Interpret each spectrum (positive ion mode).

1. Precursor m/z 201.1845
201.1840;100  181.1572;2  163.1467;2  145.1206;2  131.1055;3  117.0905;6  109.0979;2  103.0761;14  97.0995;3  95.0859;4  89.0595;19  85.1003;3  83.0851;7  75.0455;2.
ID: The ion is C12H25O2+. A better scan would help confirm this. tR 374 s.
Annotated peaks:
- 201.1840 = C12H25O2+ precursor
- 131.1055 = C7H15O2+ loss of C5H10
- 117.0905 = C6H13O2+ loss of C6H12
- 103.0761 = C5H11O2+ loss of C7H14
- 95.0859 = C7H11+
- 85.1003 = C6H13+
- 83.0851 = C6H11+

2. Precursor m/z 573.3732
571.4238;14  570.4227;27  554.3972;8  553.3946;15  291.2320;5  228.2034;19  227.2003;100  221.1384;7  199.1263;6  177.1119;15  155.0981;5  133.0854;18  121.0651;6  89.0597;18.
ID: Tentative formulas, best first: C29H53N2O9+, score 0.09. Small ions: 121.0651 C8H9O+, 89.0597 C4H9O2+. Often a marker: 89.0597 (polyethylene glycol unit); isomers are possible. tR 374 s.

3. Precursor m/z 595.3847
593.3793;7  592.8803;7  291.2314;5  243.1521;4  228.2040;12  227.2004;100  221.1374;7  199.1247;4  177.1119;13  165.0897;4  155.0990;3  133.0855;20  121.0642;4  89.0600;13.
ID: Small ions: 133.0855 C6H13O3+, 89.0600 C4H9O2+. Often a marker: 133.0855 (polyethylene glycol unit); isomers are possible. tR 374 s.

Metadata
Organism or sample type: Homo sapiens
Instrument: maXis impact HD
Preparation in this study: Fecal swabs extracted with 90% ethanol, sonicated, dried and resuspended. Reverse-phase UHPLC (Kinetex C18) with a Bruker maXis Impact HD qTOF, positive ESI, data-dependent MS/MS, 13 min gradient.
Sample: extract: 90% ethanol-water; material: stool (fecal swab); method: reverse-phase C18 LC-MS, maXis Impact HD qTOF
Project: American Gut Phase 1 - Metabolomics
